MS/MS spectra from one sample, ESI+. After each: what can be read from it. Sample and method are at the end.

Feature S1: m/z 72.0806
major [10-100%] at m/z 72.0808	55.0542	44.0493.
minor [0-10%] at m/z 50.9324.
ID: Neutral losses: NH3 to 55.0542, C2H4 to 44.0493. Peaks explained: 55.0542 C4H7+, 44.0493 C2H6N+. C4H10N+; most likely C4H9N as [M+H]+. No structure assigned. Observed at 7.3 min. Energy setting: 50.
Possible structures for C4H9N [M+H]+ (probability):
Pyrrolidine, C1CCNC1 (0.18)
N-methylprop-1-en-2-amine, C=C(C)NC (0.03)
but-1-en-2-amine, C=C(N)CC (0.03)
not listed (0.76)

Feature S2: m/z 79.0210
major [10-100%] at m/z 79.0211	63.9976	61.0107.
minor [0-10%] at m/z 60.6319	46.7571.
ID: Neutral losses: H2O to 61.0107. [M+H]+ of C2H6OS: Dimethyl sulfoxide, C[S+](C)[O-]. Observed at 7.3 min. Energy setting: 50.
Possible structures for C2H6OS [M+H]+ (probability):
Dimethyl sulfoxide, C[S+](C)[O-] (0.90)
not listed (0.10)

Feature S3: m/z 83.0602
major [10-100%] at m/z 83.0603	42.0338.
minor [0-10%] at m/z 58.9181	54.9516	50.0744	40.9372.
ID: Composition C4H7N2+; not identified further. A better scan would help confirm this. Observed at 7.3 min. Energy setting: 50.

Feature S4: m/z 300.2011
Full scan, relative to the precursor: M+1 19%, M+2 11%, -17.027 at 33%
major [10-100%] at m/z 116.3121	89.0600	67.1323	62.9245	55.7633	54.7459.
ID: Composition C12H30NO7+; not identified further. This ion alone may not settle the call. Much of the strong signal is not assigned to this ion. Observed at 7.3 min. Energy setting: 50.

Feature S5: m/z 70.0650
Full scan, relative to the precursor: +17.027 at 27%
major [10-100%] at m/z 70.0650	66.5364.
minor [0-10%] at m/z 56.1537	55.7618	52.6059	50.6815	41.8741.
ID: Composition C4H8N+; not identified further. A better scan would help confirm this. Observed at 7.3 min. Energy setting: 50.

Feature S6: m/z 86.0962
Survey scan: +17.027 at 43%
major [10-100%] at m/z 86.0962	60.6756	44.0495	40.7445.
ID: Neutral losses: C3H6 to 44.0495. Composition C5H12N+; not identified further. A better scan would help confirm this. Observed at 7.3 min. Energy setting: 50.

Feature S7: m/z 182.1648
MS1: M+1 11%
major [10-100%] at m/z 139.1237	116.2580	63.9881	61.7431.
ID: Composition C10H20N3+; not identified further. A better scan would help confirm this. Much of the strong signal is not assigned to this ion. Observed at 7.3 min. Energy setting: 50.

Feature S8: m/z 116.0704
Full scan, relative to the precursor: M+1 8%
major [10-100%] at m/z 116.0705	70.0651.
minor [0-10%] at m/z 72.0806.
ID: Neutral losses: CH2O2 to 70.0651. Main product ions: 72.0806 C4H10N+, 70.0651 C4H8N+. C5H10NO2+; most likely C5H9NO2 as [M+H]+. No structure assigned. Likely class: Carboxylic acids and derivatives. Observed at 7.3 min. Energy setting: 50.
Possible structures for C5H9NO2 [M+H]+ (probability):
Proline, O=C(O)C1CCCN1 (0.37)
not listed (0.63)

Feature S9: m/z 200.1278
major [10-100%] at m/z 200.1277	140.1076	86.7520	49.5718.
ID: Neutral losses: C2H4O2 to 140.1076. Composition C10H18NO3+; not identified further. A better scan would help confirm this. The spectrum may be mixed. Observed at 7.3 min. Energy setting: 50.

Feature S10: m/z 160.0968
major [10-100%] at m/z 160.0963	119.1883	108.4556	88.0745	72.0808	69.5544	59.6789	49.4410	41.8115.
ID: Composition C7H14NO3+; not identified further. Observed at 7.3 min. Energy setting: 50.

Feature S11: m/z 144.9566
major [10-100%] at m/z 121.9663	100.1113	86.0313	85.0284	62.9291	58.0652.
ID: Reads as inorganic or metal-containing ion. A better scan would help confirm this. The spectrum may be mixed. Observed at 7.3 min. Energy setting: 50.

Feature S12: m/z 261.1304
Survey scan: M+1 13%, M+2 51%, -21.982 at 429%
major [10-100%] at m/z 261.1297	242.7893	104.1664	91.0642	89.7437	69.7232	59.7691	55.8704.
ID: Tentative composition C10H22NaO6+. This ion alone may not settle the call. Much of the strong signal is not assigned to this ion. Observed at 7.3 min. Energy setting: 50.

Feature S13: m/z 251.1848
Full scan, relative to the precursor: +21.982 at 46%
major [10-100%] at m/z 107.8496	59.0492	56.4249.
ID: Composition C12H27O5+; not identified further. A better scan would help confirm this. Observed at 7.3 min. Energy setting: 50.
Possible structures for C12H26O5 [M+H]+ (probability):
Tetrapropylene glycol, CC(O)COC(C)COC(C)COC(C)CO (0.30)
CC(O)COC(C)COCC(C)OCC(C)O (0.03)
not listed (0.67)

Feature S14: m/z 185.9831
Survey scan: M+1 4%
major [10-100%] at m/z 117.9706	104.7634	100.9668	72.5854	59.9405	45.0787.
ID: Reads as inorganic or metal-containing ion. Observed at 7.3 min. Energy setting: 50.

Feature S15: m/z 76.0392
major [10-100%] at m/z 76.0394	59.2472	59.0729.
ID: Tentative composition C2H6NO2+. A better scan would help confirm this. Much of the strong signal is not assigned to this ion. Observed at 7.3 min. Energy setting: 50.

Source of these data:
Organism: Homo sapiens (uninfected)
MS platform: Thermo Orbitrap Exploris 240
Health: uninfected
Dose: 41 µM
Time: 12 h
Material: red blood cells
Sample: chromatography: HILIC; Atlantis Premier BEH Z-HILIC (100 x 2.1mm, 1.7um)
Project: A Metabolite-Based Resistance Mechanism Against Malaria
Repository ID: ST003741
